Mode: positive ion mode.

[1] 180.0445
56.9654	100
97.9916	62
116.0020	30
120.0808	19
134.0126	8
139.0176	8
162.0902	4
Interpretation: Reads as calcium adduct ion (CaC6H10N3O+). tR 2902 s.

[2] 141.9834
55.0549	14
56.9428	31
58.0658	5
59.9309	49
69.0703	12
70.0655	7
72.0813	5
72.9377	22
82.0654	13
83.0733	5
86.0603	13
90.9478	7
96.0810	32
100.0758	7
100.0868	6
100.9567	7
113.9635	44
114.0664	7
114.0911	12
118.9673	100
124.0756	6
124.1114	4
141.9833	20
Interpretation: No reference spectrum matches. No formula scored well. tR 2903 s.

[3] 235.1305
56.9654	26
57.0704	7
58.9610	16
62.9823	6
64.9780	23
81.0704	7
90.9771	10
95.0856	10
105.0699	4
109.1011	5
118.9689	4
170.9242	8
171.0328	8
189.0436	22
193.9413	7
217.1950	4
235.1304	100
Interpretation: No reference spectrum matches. No formula scored well. Small ions: 109.1011 C8H13+, 95.0856 C7H11+, 81.0704 C6H9+. tR 2906 s.

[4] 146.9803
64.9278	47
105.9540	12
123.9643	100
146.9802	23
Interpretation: Likely inorganic or metal-containing ion. tR 2907 s.

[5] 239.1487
55.0548	5	C4H7+
56.9656	30
57.0704	14	C4H9+
64.9780	7
67.0545	6	C5H7+
69.0704	6	C5H9+
71.0860	8	C5H11+
81.0703	17	C6H9+
84.9601	16
89.0600	100	C4H9O2+
90.9769	5
95.0859	21	C7H11+
109.1013	7	C8H13+
110.9755	7
131.0018	5
133.0860	43	C6H13O3+
156.8891	6
156.9806	7
174.9002	22
174.9910	28
192.9106	31
198.0074	6
215.9275	6
216.0542	7
233.9360	6
239.1485	15	precursor
Interpretation: Tentatively pentaethylene glycol, OCCOCCOCCOCCOCCO or a related isomer (C10H22O6, [M+H]+). tR 2907 s.
Structure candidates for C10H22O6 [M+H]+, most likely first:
- pentaethylene glycol, OCCOCCOCCOCCOCCO, p=32%
- none of these, p=68%

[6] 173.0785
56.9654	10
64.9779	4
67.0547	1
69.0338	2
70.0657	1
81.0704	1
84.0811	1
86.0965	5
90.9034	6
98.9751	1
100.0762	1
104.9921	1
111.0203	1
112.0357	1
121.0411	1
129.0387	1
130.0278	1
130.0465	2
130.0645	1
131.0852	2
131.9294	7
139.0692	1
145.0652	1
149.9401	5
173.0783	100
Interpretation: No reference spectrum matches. No formula scored well. Small ions: 100.0762 C5H10NO+. tR 2908 s.

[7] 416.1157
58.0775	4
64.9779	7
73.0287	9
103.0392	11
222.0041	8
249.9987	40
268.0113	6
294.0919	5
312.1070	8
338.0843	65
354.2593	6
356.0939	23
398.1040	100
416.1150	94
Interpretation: Ion C15H23NNaO11+, likely [M+Na]+ of C15H23NO11; structure open. tR 2911 s.

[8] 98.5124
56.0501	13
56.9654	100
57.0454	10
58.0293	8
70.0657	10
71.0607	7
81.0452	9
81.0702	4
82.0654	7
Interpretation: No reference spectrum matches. No formula scored well. tR 2914 s.

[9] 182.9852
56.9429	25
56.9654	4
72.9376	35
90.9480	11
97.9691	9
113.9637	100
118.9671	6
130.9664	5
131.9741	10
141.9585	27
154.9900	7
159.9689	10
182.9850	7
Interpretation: Likely inorganic or metal-containing ion. tR 2915 s.

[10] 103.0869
56.9654	57
58.0657	4	C3H8N+
58.9614	11
59.0610	100	C2H7N2+
60.0450	4	C2H6NO+
70.0129	8
71.0111	5
79.0183	13
80.0162	6
86.0603	5	C4H8NO+
Interpretation: Tentative composition C4H11N2O+. This spectrum alone may not be enough to confirm it. tR 2915 s.

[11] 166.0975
120.0808	25
124.0869	100	C6H10N3+
125.0709	6	C6H9N2O+
142.9667	7
166.0974	24	precursor
Interpretation: Ion C8H12N3O+, likely [M+H]+ of C8H11N3O; structure open. tR 2917 s.

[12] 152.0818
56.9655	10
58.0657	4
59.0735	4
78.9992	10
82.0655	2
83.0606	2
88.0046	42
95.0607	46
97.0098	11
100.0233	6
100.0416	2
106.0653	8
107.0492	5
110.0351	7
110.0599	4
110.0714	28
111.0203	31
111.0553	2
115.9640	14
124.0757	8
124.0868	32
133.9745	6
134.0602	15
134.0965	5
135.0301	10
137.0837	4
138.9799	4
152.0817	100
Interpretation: Tentative composition C7H10N3O+. tR 2918 s.

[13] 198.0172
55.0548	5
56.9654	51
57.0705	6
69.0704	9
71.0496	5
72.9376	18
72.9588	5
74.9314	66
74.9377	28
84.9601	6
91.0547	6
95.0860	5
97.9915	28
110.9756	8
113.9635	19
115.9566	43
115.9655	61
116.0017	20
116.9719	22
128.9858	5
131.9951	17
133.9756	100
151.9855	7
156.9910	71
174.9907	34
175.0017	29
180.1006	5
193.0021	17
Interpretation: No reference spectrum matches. No formula scored well. tR 2919 s.

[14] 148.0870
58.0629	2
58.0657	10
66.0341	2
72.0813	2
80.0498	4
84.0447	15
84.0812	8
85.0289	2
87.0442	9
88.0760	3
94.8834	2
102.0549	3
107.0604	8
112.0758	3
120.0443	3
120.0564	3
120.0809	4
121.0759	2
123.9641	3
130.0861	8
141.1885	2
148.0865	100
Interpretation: Tentative composition C8H10N3+. May be an in-source fragment. tR 2924 s.

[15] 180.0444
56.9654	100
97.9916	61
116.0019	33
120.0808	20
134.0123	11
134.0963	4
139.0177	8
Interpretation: Reads as calcium adduct ion (CaC6H10N3O+). tR 2925 s.

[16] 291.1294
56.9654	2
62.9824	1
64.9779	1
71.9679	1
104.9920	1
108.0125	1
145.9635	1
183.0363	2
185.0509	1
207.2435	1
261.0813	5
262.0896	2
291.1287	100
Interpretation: Tentative composition C20H20P+. This spectrum alone may not be enough to confirm it. tR 2926 s.

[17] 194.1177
58.0658	23	C3H8N+
107.0493	18	C7H7O+
135.0439	97	C8H7O2+
194.1173	100	precursor
Interpretation: [M]+ of C11H16NO2; best candidate, uncertain: (4-carboxyphenyl)methyl-trimethylazanium, C[N+](C)(C)Cc1ccc(C(=O)O)cc1. tR 2927 s.
Structure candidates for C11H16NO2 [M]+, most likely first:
- (4-carboxyphenyl)methyl-trimethylazanium, C[N+](C)(C)Cc1ccc(C(=O)O)cc1, p=58%
- (3-carboxyphenyl)methyl-trimethylazanium, C[N+](C)(C)Cc1cccc(C(=O)O)c1, p=6%
- none of these, p=36%

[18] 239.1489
55.0549	5	C4H7+
56.9655	29
57.0704	21	C4H9+
62.9824	6
64.9779	18
67.0547	8	C5H7+
69.0702	8	C5H9+
71.0860	7	C5H11+
81.0703	6	C6H9+
83.0860	5	C6H11+
84.9601	8
89.0601	100	C4H9O2+
95.0856	14	C7H11+
109.1011	7	C8H13+
113.9637	5
128.9530	5
133.0856	48	C6H13O3+
156.8897	6
156.9805	7
174.9000	15
174.9912	27
192.9114	32
193.0020	5
210.9209	7
215.9265	8
216.0539	4
Interpretation: Tentatively pentaethylene glycol, OCCOCCOCCOCCOCCO or a related isomer (C10H22O6, [M+H]+). tR 2928 s.
Structure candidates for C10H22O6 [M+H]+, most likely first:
- pentaethylene glycol, OCCOCCOCCOCCOCCO, p=32%
- none of these, p=68%

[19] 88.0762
53.0393	3	C4H5+
58.0658	10	C3H8N+
60.0450	2	C2H6NO+
60.0814	4	C3H10N+
70.0657	31	C4H8N+
71.0496	4	C4H7O+
71.0861	2
88.0760	100	precursor
Interpretation: Ion C4H10NO+, likely [M+H]+ of C4H9NO; structure open. tR 2929 s.
Structure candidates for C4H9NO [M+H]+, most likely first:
- 2-methylazetidin-2-ol, CC1(O)CCN1, p=7%
- 3-aminobut-3-en-2-ol, C=C(N)C(C)O, p=5%
- 1-imino-2-methylpropan-2-ol, CC(C)(O)C=N, p=3%
- none of these, p=85%

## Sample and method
Instrument: Q Exactive Plus
This injection: run type: blank
Dataset: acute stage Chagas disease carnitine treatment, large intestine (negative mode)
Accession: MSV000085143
